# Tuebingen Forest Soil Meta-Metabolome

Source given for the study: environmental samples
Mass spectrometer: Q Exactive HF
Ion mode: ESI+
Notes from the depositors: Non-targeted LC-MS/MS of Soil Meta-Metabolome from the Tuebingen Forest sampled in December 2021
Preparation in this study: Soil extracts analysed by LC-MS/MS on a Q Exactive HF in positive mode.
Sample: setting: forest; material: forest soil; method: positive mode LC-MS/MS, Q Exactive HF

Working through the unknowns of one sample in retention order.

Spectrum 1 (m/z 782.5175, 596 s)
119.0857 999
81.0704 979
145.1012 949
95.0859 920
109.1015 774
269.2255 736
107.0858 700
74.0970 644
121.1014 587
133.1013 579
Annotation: By mass alone: 119.0857 C9H11+, 109.1015 C8H13+, 107.0858 C8H11+, 95.0859 C7H11+, 81.0704 C6H9+.

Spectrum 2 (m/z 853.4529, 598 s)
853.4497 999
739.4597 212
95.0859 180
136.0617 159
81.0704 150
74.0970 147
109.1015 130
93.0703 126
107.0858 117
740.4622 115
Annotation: By mass alone: 109.1015 C8H13+, 107.0858 C8H11+, 95.0859 C7H11+, 93.0703 C7H9+, 81.0704 C6H9+.

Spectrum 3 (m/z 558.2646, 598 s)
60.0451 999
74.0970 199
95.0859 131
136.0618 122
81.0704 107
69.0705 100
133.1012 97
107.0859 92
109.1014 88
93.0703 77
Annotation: By mass alone: 109.1014 C8H13+, 107.0859 C8H11+, 95.0859 C7H11+, 93.0703 C7H9+, 81.0704 C6H9+.

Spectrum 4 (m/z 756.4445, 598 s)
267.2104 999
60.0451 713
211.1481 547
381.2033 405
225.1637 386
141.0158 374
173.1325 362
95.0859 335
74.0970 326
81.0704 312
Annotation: By mass alone: 95.0859 C7H11+, 81.0704 C6H9+.

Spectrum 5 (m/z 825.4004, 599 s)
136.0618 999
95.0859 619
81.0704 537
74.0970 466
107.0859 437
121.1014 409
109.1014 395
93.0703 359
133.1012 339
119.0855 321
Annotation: By mass alone: 119.0855 C9H11+, 109.1014 C8H13+, 107.0859 C8H11+, 95.0859 C7H11+, 93.0703 C7H9+, 81.0704 C6H9+, 74.0970 C4H12N+.

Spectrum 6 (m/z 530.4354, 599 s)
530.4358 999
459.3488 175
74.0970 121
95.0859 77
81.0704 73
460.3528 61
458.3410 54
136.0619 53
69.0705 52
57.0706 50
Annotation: By mass alone: 95.0859 C7H11+, 81.0704 C6H9+.

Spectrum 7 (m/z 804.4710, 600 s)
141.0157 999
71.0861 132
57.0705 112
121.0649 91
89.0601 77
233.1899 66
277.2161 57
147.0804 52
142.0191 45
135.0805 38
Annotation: By mass alone: 147.0804 C10H11O+, 121.0649 C8H9O+, 89.0601 C4H9O2+.

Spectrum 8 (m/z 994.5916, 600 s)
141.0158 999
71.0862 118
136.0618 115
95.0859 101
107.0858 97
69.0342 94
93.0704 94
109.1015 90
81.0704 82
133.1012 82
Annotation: By mass alone: 109.1015 C8H13+, 107.0858 C8H11+, 95.0859 C7H11+, 93.0704 C7H9+, 81.0704 C6H9+.

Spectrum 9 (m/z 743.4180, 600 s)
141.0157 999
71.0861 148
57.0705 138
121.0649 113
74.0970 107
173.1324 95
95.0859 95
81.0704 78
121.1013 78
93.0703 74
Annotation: By mass alone: 121.0649 C8H9O+, 95.0859 C7H11+, 93.0703 C7H9+, 81.0704 C6H9+, 74.0970 C4H12N+.

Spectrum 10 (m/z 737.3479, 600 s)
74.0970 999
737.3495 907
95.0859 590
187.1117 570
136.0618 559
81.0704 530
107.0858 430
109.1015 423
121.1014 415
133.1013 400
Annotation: By mass alone: 109.1015 C8H13+, 107.0858 C8H11+, 95.0859 C7H11+, 81.0704 C6H9+.

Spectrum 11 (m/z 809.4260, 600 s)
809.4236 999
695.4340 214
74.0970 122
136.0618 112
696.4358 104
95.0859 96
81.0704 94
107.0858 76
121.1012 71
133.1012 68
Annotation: By mass alone: 107.0858 C8H11+, 95.0859 C7H11+, 81.0704 C6H9+, 74.0970 C4H12N+.

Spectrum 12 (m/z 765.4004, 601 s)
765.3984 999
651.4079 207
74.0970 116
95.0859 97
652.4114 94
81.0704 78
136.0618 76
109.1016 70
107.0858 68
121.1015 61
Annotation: By mass alone: 109.1016 C8H13+, 107.0858 C8H11+, 95.0859 C7H11+, 81.0704 C6H9+.

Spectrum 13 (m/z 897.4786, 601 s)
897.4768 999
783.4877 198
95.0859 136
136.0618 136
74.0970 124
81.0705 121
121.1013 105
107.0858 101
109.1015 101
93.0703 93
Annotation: By mass alone: 109.1015 C8H13+, 107.0858 C8H11+, 95.0859 C7H11+, 93.0703 C7H9+.

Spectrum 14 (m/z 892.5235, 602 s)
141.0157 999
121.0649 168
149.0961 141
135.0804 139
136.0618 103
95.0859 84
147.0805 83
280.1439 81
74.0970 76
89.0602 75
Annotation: By mass alone: 149.0961 C10H13O+, 135.0804 C9H11O+, 121.0649 C8H9O+, 95.0859 C7H11+, 89.0602 C4H9O2+, 74.0970 C4H12N+.

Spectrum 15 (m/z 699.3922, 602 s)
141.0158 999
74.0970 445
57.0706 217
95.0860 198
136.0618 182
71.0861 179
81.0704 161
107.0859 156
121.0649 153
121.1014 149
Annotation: By mass alone: 121.0649 C8H9O+, 107.0859 C8H11+, 95.0860 C7H11+, 81.0704 C6H9+.

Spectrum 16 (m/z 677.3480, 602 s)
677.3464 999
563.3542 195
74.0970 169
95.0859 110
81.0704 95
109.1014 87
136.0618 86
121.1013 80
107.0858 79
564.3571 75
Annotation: By mass alone: 109.1014 C8H13+, 107.0858 C8H11+, 95.0859 C7H11+, 81.0704 C6H9+, 74.0970 C4H12N+. Formula candidates: C31H53N2O14+ (81% of fragment height).

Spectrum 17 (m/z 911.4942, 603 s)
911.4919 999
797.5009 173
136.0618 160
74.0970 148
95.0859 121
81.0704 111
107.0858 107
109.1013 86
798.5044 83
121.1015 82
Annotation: By mass alone: 109.1013 C8H13+, 107.0858 C8H11+, 95.0859 C7H11+, 81.0704 C6H9+, 74.0970 C4H12N+.

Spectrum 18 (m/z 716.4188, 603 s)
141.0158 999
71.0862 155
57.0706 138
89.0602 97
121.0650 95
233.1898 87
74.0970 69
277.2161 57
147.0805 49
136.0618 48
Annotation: By mass alone: 121.0650 C8H9O+, 89.0602 C4H9O2+.

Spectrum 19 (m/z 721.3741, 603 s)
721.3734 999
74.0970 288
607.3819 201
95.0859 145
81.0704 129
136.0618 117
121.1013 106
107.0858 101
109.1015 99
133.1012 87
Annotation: By mass alone: 109.1015 C8H13+, 107.0858 C8H11+, 95.0859 C7H11+, 81.0704 C6H9+, 74.0970 C4H12N+.

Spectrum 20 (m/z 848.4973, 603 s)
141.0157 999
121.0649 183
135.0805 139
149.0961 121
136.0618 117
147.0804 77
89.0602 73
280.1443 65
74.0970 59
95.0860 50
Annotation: By mass alone: 149.0961 C10H13O+, 135.0805 C9H11O+, 121.0649 C8H9O+, 95.0860 C7H11+, 89.0602 C4H9O2+.

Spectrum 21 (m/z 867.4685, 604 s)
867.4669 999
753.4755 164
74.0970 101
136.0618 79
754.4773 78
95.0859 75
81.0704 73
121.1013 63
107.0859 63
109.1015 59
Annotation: By mass alone: 109.1015 C8H13+, 107.0859 C8H11+, 95.0859 C7H11+, 81.0704 C6H9+, 74.0970 C4H12N+.

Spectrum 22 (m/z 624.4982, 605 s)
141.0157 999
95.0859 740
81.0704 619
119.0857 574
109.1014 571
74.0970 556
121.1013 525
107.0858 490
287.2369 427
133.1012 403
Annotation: By mass alone: 119.0857 C9H11+, 109.1014 C8H13+, 107.0858 C8H11+, 95.0859 C7H11+, 81.0704 C6H9+, 74.0970 C4H12N+.

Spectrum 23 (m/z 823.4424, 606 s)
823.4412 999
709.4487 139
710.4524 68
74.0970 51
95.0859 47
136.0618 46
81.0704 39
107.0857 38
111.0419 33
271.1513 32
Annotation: By mass alone: 107.0857 C8H11+, 95.0859 C7H11+, 81.0704 C6H9+, 74.0970 C4H12N+.

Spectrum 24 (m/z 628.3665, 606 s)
315.1953 999 C20H27O3+
89.0602 805 C4H9O2+
141.0158 786 C4H6NaO4+
269.1899 489 C19H25O+
74.0970 421 C4H12N+
57.0706 369 C4H9+
187.1117 358 C13H15O+
71.0862 338 C5H11+
133.0860 329
173.1325 311
Annotation: Ion formula probably C30H55NNaO11+. This ion alone may not settle the call. Estimated probability 0.55.

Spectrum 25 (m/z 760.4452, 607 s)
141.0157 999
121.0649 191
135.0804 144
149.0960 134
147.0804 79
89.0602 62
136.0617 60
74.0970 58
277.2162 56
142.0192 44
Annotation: By mass alone: 149.0960 C10H13O+, 135.0804 C9H11O+, 121.0649 C8H9O+, 89.0602 C4H9O2+, 74.0970 C4H12N+.

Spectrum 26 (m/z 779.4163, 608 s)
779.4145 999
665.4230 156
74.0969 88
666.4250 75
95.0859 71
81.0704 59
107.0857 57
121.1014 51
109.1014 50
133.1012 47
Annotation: By mass alone: 109.1014 C8H13+, 107.0857 C8H11+, 95.0859 C7H11+, 81.0704 C6H9+, 74.0969 C4H12N+.

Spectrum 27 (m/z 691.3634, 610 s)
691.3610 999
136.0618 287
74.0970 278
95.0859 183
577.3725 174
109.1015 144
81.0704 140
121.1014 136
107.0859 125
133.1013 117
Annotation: By mass alone: 109.1015 C8H13+, 107.0859 C8H11+, 95.0859 C7H11+, 81.0704 C6H9+.

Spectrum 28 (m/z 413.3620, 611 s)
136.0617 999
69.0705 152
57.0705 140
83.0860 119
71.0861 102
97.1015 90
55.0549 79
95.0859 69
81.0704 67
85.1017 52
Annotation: Ion formula probably C25H49O4+. Some main peaks are unassigned, so the spectrum may be mixed.

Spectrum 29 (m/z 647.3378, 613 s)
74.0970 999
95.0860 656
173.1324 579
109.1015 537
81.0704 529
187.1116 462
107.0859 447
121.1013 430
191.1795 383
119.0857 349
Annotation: By mass alone: 119.0857 C9H11+, 109.1015 C8H13+, 107.0859 C8H11+, 95.0860 C7H11+, 81.0704 C6H9+.

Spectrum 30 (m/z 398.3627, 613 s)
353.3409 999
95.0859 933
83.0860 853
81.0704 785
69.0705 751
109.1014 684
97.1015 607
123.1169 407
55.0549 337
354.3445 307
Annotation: Precursor loses CH3NO to 353.3409. Formula candidates: C24H48NO3+ (75% of fragment height). If right, neutral C24H47NO3, [M+H]+. Under C24H48NO3+: fragments: 353.3409 C23H45O2+, 109.1014 C8H13+, 97.1015 C7H13+, 95.0859 C7H11+, 83.0860 C6H11+, 81.0704 C6H9+, 69.0705 C5H9+, 55.0549 C4H7+.
